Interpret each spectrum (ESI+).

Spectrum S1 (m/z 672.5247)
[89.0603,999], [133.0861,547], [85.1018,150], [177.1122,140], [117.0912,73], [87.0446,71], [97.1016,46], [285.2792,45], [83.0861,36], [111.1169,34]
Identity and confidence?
C34H74NO11+; most likely C34H70O11 as [M+NH4]+. No structure assigned. Class: Organooxygen compounds. (p = 0.90). Observed at 11.2 min.
Chance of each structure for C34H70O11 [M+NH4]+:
  CCCCCCCCCCCCCCOCCOCCOCCOCCOCCOCCOCCOCCOCCOCCO: 0.28
  CCCCCCCCCCCCC(C)OCCOCCOCCOCCOCCOCCOCCOCCOCCOCCO (in silico): 0.05
  not listed: 0.67
Assigned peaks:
  m/z 85.1018 C6H13+
  m/z 87.0446 C4H7O2+
  m/z 89.0603 C4H9O2+
  m/z 97.1016 C7H13+
  m/z 117.0912 C6H13O2+
  m/z 133.0861 C6H13O3+
  m/z 177.1122 C8H17O4+
  m/z 285.2792 C18H37O2+

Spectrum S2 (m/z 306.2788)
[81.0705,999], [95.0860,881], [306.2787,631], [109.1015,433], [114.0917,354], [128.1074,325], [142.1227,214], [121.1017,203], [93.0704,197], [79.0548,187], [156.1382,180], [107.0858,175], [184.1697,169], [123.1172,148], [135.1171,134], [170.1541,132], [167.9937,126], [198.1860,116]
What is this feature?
A weak lead: FA 18:3 amide of dimethylamine, C20H35NO, [M+H]+. (p = 0.56). Observed at 11.1 min.
Assigned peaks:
  m/z 79.0548 C6H7+
  m/z 81.0705 C6H9+
  m/z 93.0704 C7H9+
  m/z 95.0860 C7H11+
  m/z 107.0858 C8H11+
  m/z 109.1015 C8H13+
  m/z 114.0917 C6H12NO+
  m/z 121.1017 C9H13+
  m/z 123.1172 C9H15+
  m/z 128.1074 C7H14NO+
  m/z 135.1171 C10H15+
  m/z 142.1227 C8H16NO+
  m/z 156.1382 C9H18NO+
  m/z 170.1541 C10H20NO+
  m/z 184.1697 C11H22NO+
  m/z 198.1860 C12H24NO+
  m/z 306.2787 C20H36NO+ precursor

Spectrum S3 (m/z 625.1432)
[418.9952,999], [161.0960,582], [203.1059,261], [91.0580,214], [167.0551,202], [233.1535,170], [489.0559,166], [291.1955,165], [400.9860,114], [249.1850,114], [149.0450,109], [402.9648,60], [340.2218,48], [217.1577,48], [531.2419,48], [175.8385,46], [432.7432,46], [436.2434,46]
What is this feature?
Fragments with one fitting formula: 161.0960 C11H13O+, 149.0450 C5H9O5+. Formula: undetermined. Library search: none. Observed at 11.3 min.

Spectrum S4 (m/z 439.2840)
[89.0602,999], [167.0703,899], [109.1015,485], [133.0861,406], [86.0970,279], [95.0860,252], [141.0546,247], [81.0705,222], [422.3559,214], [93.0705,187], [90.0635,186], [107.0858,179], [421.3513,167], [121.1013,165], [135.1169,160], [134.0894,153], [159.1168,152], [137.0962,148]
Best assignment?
Fragments with one fitting formula: 159.1168 C12H15+, 141.0546 C7H9O3+, 137.0962 C9H13O+, 135.1169 C10H15+, 133.0861 C6H13O3+, 121.1013 C9H13+, 109.1015 C8H13+, 107.0858 C8H11+, 95.0860 C7H11+, 89.0602 C4H9O2+. Formula: undetermined. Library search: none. Observed at 11.1 min.

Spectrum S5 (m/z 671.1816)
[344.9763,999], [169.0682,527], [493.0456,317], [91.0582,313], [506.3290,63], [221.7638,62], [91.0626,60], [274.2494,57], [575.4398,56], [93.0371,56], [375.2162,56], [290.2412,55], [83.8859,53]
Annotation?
Formula: undetermined. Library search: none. Observed at 11.3 min.

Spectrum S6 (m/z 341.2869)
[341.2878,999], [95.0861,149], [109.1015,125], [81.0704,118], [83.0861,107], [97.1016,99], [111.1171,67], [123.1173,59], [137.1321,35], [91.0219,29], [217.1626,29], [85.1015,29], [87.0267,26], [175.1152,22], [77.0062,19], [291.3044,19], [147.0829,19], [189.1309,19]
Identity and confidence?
Fragments with one fitting formula: 123.1173 C9H15+, 111.1171 C8H15+, 109.1015 C8H13+, 97.1016 C7H13+, 85.1015 C6H13+, 81.0704 C6H9+. Formula: undetermined. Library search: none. Observed at 11.8 min.

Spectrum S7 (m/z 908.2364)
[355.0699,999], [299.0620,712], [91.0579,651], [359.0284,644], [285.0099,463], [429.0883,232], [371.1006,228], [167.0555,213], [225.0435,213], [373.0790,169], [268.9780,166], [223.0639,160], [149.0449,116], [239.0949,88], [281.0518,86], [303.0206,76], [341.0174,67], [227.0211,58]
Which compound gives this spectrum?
Likely siloxane background ion. (p = 0.95). Observed at 11.9 min.

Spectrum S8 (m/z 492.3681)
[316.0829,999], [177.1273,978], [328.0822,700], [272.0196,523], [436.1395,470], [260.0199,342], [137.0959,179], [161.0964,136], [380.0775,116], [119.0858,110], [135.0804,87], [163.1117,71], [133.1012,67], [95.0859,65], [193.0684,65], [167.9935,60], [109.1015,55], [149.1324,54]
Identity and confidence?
Tentative composition C29H50NO5+. Observed at 11.3 min.

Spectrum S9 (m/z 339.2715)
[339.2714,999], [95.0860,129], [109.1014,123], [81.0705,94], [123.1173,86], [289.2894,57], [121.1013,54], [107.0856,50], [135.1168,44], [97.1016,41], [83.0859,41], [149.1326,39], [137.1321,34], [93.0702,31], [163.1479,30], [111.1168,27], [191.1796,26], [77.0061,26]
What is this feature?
Fragments with one fitting formula: 163.1479 C12H19+, 149.1326 C11H17+, 135.1168 C10H15+, 123.1173 C9H15+, 121.1013 C9H13+, 111.1168 C8H15+, 109.1014 C8H13+, 107.0856 C8H11+, 97.1016 C7H13+, 95.0860 C7H11+, 93.0702 C7H9+, 83.0859 C6H11+. Formula: undetermined. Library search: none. Observed at 11.6 min.

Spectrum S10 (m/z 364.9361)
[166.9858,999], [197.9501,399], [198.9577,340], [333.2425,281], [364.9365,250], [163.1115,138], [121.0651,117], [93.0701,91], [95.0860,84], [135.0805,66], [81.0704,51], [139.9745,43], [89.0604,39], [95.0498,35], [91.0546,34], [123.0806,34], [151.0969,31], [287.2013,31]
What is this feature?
Fragments with one fitting formula: 163.1115 C11H15O+, 135.0805 C9H11O+, 121.0651 C8H9O+, 95.0860 C7H11+, 93.0701 C7H9+, 81.0704 C6H9+. Formula: undetermined. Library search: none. Observed at 11.1 min.

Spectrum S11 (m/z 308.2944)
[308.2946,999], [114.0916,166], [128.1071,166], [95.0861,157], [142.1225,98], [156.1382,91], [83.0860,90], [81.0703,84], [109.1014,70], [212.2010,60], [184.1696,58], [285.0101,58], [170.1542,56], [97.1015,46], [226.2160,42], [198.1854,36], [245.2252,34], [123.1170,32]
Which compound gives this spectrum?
C20H38NO+; most likely C20H37NO as [M+H]+. No structure assigned. Class: Fatty Acyls. (p = 0.75). Observed at 11.5 min.
Assigned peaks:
  m/z 81.0703 C6H9+
  m/z 83.0860 C6H11+
  m/z 95.0861 C7H11+
  m/z 97.1015 C7H13+
  m/z 109.1014 C8H13+
  m/z 114.0916 C6H12NO+
  m/z 123.1170 C9H15+
  m/z 128.1071 C7H14NO+
  m/z 142.1225 C8H16NO+
  m/z 156.1382 C9H18NO+
  m/z 170.1542 C10H20NO+
  m/z 184.1696 C11H22NO+
  m/z 198.1854 C12H24NO+
  m/z 212.2010 C13H26NO+ (loss of C7H12)
  m/z 226.2160 C14H28NO+ (loss of C6H10)
  m/z 308.2946 C20H38NO+ precursor

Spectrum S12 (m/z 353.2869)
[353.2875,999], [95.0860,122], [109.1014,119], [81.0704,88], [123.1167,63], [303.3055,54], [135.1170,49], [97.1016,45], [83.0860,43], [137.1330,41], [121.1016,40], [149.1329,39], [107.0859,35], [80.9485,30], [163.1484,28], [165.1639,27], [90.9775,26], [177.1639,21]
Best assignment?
Fragments with one fitting formula: 165.1639 C12H21+, 163.1484 C12H19+, 149.1329 C11H17+, 137.1330 C10H17+, 135.1170 C10H15+, 123.1167 C9H15+, 121.1016 C9H13+, 109.1014 C8H13+, 107.0859 C8H11+, 97.1016 C7H13+, 95.0860 C7H11+, 83.0860 C6H11+, 81.0704 C6H9+. Ranked ion formulas (unconfirmed): C22H41OS+ (score 0.36, explains 92%). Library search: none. Observed at 11.8 min.

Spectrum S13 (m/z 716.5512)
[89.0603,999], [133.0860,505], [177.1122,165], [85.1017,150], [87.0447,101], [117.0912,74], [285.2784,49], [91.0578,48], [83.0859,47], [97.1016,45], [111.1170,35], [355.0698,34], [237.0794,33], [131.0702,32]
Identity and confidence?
Tentatively CCCCCCCCCCCCCCOCCOCCOCCOCCOCCOCCOCCOCCOCCOCCOCCO or a related isomer (C36H74O12, [M+NH4]+). Class: Organooxygen compounds. (p = 0.69). Observed at 11.2 min.
Chance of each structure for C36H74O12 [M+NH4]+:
  CCCCCCCCCCCCCCOCCOCCOCCOCCOCCOCCOCCOCCOCCOCCOCCO: 0.69
  not listed: 0.31
Assigned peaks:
  m/z 83.0859 C6H11+
  m/z 85.1017 C6H13+
  m/z 87.0447 C4H7O2+
  m/z 89.0603 C4H9O2+
  m/z 97.1016 C7H13+
  m/z 117.0912 C6H13O2+
  m/z 133.0860 C6H13O3+
  m/z 177.1122 C8H17O4+
  m/z 285.2784 C18H37O2+

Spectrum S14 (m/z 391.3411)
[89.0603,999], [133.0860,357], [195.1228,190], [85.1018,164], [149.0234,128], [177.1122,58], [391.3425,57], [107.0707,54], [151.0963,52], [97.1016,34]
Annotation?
Likely 2-[2-[2-(2-tetradecoxyethoxy)ethoxy]ethoxy]ethanol, CCCCCCCCCCCCCCOCCOCCOCCOCCO or a close isomer (C22H46O5, [M+H]+). Class: Organooxygen compounds. (p = 0.71). Observed at 11.3 min.
Chance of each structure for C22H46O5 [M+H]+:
  2-[2-[2-(2-tetradecoxyethoxy)ethoxy]ethoxy]ethanol, CCCCCCCCCCCCCCOCCOCCOCCOCCO: 0.71
  not listed: 0.29
Assigned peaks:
  m/z 85.1018 C6H13+
  m/z 107.0707 C4H11O3+
  m/z 151.0963 C6H15O4+
  m/z 195.1228 C8H19O5+
  m/z 391.3425 C22H47O5+ precursor

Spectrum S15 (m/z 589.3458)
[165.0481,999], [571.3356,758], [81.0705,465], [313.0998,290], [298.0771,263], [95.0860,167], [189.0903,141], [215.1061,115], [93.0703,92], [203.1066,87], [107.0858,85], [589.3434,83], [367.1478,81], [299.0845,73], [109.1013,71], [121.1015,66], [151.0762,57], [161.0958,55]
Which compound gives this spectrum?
Neutral losses: H2O to 571.3356. Fragments with one fitting formula: 161.0958 C11H13O+, 121.1015 C9H13+, 109.1013 C8H13+, 107.0858 C8H11+, 95.0860 C7H11+, 93.0703 C7H9+. Formula: undetermined. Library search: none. Observed at 11.5 min.

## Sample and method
Source given for the study: environmental samples
Acquired on: Q Exactive
Study design: Dissolved organic matter was collected from seawater at reef and nearshore sites around Aruba to profile its chemistry by untargeted mass spectrometry. Reef and nearshore site types are compared, with extraction and analysis blanks included.
Depth (m): 10
Extract: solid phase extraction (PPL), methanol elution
Method: C18 reverse phase, Q Exactive
Material: seawater dissolved organic matter
Setting: reef
Data set: DOM samples from Aruba 2019
